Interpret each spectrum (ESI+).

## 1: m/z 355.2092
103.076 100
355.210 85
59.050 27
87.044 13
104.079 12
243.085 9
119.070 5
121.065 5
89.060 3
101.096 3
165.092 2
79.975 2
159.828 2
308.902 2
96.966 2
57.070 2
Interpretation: Ranked ion formulas (unconfirmed): C17H32NaO6+ (71% of fragment height). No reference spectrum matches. Elutes at 12.5 min.

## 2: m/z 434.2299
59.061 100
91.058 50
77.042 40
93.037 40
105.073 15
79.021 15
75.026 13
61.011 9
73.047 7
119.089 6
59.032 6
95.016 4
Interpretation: Ranked ion formulas (unconfirmed): C23H36N3OS2+ (85% of fragment height). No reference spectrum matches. Elutes at 12.5 min.

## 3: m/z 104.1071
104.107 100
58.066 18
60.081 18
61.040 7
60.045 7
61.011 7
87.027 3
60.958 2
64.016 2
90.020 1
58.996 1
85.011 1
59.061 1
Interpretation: [M]+ of C5H14NO, probably Choline, C[N+](C)(C)CCO. Likely class: Organonitrogen compounds. (p = 0.89). Elutes at 12.5 min.
Possible structures for C5H14NO [M]+ (probability): Choline, C[N+](C)(C)CCO: 0.89; not listed: 0.11
Assigned peaks: m/z 58.066 C3H8N+ dimethyliminium; m/z 60.045 C2H6NO+ (loss of C3H8); m/z 60.081 C3H10N+ protonated trimethylamine; m/z 104.107 C5H14NO+ (precursor)

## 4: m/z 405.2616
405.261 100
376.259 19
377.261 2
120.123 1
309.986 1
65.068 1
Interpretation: Tentative composition C22H38NaO5+. (p = 0.55). Elutes at 12.5 min.
Possible structures for C22H38O5 [M+Na]+ (probability): misoprostol, CCCCC(C)(O)CC=CC1C(O)CC(=O)C1CCCCCCC(=O)OC: 0.27; not listed: 0.73

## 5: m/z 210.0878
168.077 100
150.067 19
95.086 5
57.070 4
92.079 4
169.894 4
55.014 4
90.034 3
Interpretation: Ion C9H12N3O3+, likely [M+H]+ of C9H11N3O3; structure open. (p = 0.88). Elutes at 12.5 min.
Assigned peaks: m/z 57.070 C4H9+; m/z 95.086 C7H11+; m/z 150.067 C7H8N3O+ (loss of C2H4O2); m/z 168.077 C7H10N3O2+ (loss of C2H2O)

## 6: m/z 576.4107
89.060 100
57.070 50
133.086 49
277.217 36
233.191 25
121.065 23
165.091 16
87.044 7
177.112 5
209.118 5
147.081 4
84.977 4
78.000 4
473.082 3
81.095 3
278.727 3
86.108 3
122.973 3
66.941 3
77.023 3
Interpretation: Tentatively Anapoe-X-114, CC(C)(C)CC(C)(C)c1ccc(OCCOCCOCCOCCOCCOCCOCCOCCO)cc1 (C30H54O9, [M+NH4]+). (p = 0.51). Elutes at 12.6 min.
Possible structures for C30H54O9 [M+NH4]+ (probability): Anapoe-X-114, CC(C)(C)CC(C)(C)c1ccc(OCCOCCOCCOCCOCCOCCOCCOCCO)cc1: 0.51; CCCCCCCCc1ccc(OCCOCCOCCOCCOCCOCCOCCOCCO)cc1: 0.11; not listed: 0.38
Assigned peaks: m/z 57.070 C4H9+; m/z 87.044 C4H7O2+; m/z 89.060 C4H9O2+; m/z 121.065 C8H9O+; m/z 133.086 C6H13O3+; m/z 147.081 C10H11O+; m/z 165.091 C10H13O2+; m/z 177.112 C8H17O4+; m/z 209.118 C12H17O3+; m/z 233.191 C16H25O+; m/z 277.217 C18H29O2+

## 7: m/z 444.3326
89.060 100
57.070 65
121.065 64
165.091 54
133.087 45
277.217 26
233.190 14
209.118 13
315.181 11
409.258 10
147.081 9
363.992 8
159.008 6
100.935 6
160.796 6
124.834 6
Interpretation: [M+NH4]+ of C24H42O6, probably CC(C)(C)CC(C)(C)c1ccc(OCCOCCOCCOCCOCCO)cc1. Likely class: Benzene and substituted derivatives. (p = 0.74). Elutes at 12.6 min.
Possible structures for C24H42O6 [M+NH4]+ (probability): CC(C)(C)CC(C)(C)c1ccc(OCCOCCOCCOCCOCCO)cc1: 0.74; not listed: 0.26
Assigned peaks: m/z 57.070 C4H9+ (*C(C)(C)C); m/z 121.065 C8H9O+; m/z 147.081 C10H11O+; m/z 165.091 C10H13O2+; m/z 209.118 C12H17O3+; m/z 233.190 C16H25O+ (*CCOc1ccc(C(C)(C)CC(C)(C)C)cc1); m/z 315.181 C16H27O6+ (*c1ccc(OCCOCCOCCOCCOCCO)cc1)

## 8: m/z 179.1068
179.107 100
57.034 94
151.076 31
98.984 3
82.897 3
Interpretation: Ion C11H15O2+, likely [M+H]+ of C11H14O2; structure open. (p = 0.90). Elutes at 12.6 min.
Possible structures for C11H14O2 [M+H]+ (probability): 1-(4-ethoxyphenyl)propan-1-one, CCOc1ccc(C(=O)CC)cc1: 0.23; Methyl isoeugenol, CC=Cc1ccc(OC)c(OC)c1: 0.04; not listed: 0.73
Assigned peaks: m/z 57.034 C3H5O+; m/z 151.076 C9H11O2+ (loss of C2H4); m/z 179.107 C11H15O2+ (precursor)

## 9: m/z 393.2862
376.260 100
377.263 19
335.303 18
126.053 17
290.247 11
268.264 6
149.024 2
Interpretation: Tentative composition C21H37N4O3+. (p = 0.56). Elutes at 12.6 min.
Possible structures for C21H33N3O3 [M+NH4]+ (probability): CC(C)(C)C(=O)Nc1cc(NC(=O)C(C)(C)C)cc(NC(=O)C(C)(C)C)c1: 0.19; 1-N,3-N,5-N-tributylbenzene-1,3,5-tricarboxamide, CCCCNC(=O)c1cc(C(=O)NCCCC)cc(C(=O)NCCCC)c1: 0.04; not listed: 0.77
Assigned peaks: m/z 268.264 C17H34NO+; m/z 290.247 C17H30N4+•; m/z 376.260 C21H34N3O3+ (loss of NH3)

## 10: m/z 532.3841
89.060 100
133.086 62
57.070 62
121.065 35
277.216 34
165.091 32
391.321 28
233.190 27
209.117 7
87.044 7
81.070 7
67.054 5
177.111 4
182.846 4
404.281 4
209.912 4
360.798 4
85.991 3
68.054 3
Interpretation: [M+NH4]+ of C28H50O8, probably CC(C)(C)CC(C)(C)c1ccc(OCCOCCOCCOCCOCCOCCOCCO)cc1. (p = 0.77). Elutes at 12.7 min.
Possible structures for C28H50O8 [M+NH4]+ (probability): CC(C)(C)CC(C)(C)c1ccc(OCCOCCOCCOCCOCCOCCOCCO)cc1: 0.77; not listed: 0.23
Assigned peaks: m/z 57.070 C4H9+ (*C(C)(C)C); m/z 67.054 C5H7+; m/z 81.070 C6H9+; m/z 87.044 C4H7O2+; m/z 121.065 C8H9O+; m/z 165.091 C10H13O2+; m/z 209.117 C12H17O3+; m/z 233.190 C16H25O+ (*CCOc1ccc(C(C)(C)CC(C)(C)C)cc1); m/z 277.216 C18H29O2+ (*CCOCCOc1ccc(C(C)(C)CC(C)(C)C)cc1); m/z 391.321 C25H43O3+

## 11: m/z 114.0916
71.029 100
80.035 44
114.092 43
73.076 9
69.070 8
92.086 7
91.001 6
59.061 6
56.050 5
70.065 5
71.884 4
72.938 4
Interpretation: Tentative composition C6H12NO+. Much of the strong signal is not assigned to this ion. Elutes at 12.8 min.

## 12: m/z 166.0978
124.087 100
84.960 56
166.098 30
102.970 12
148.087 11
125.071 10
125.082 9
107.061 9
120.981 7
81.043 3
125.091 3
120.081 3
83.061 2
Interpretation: Tentative composition C8H12N3O+. (p = 0.68). Elutes at 12.8 min.
Possible structures for C8H11N3O [M+H]+ (probability): N-(4,6-dimethylpyrimidin-2-yl)acetamide, CC(=O)Nc1nc(C)cc(C)n1: 0.04; 1-(4,6-dimethyl-1,3,5-triazin-2-yl)propan-2-one, CC(=O)Cc1nc(C)nc(C)n1: 0.03; N-(2,6-dimethylpyrimidin-4-yl)acetamide, CC(=O)Nc1cc(C)nc(C)n1 (in silico): 0.03; not listed: 0.90
Assigned peaks: m/z 107.061 C6H7N2+ (loss of C2H5NO); m/z 124.087 C6H10N3+ (loss of C2H2O); m/z 125.071 C6H9N2O+ (loss of C2H3N); m/z 148.087 C8H10N3+ (loss of H2O); m/z 166.098 C8H12N3O+ (precursor)

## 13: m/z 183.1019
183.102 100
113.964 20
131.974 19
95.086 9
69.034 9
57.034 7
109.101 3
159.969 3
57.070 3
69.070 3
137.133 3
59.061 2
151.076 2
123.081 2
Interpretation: Tentative composition C10H15O3+. Elutes at 12.8 min.

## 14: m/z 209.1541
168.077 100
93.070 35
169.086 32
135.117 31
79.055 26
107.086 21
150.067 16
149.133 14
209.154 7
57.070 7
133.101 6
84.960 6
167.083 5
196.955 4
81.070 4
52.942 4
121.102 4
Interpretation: Composition C13H21O2+; not identified further. Elutes at 12.9 min.

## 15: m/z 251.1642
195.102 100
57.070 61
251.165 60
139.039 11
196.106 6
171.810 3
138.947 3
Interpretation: [M+H]+ of C15H22O3, probably 3,5-Di-Tert-Butyl-4-Hydroxybenzoic Acid, CC(C)(C)c1cc(C(=O)O)cc(C(C)(C)C)c1O. Likely class: Benzene and substituted derivatives. (p = 0.71). Elutes at 12.9 min.
Possible structures for C15H22O3 [M+H]+ (probability): 3,5-Di-Tert-Butyl-4-Hydroxybenzoic Acid, CC(C)(C)c1cc(C(=O)O)cc(C(C)(C)C)c1O: 0.71; not listed: 0.29
Assigned peaks: m/z 57.070 C4H9+ (*C(C)(C)C); m/z 139.039 C7H7O3+; m/z 195.102 C11H15O3+ (*c1cc(C(=O)O)cc(C(C)(C)C)c1O); m/z 251.165 C15H23O3+ (precursor)

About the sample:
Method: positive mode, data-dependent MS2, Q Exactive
Run type: pooled QC
Project: Metabolomics Workbench ST000288 - GNPS - Metabolomic profiling of AML Cell Lines
Keywords: Metabolomics Workbench, ST000288, In vitro study
